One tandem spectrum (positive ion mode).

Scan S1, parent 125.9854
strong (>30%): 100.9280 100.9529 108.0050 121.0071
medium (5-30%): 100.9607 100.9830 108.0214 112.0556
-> Likely inorganic or metal-containing ion. (p = 0.80). tR 74 s.

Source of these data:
Organism listed for the study: Environmental
Mass spectrometer: Agilent 6545 LC/Q-TOF
Treatment: nicardipine
Material: ex vivo human gut microbiome community
Project: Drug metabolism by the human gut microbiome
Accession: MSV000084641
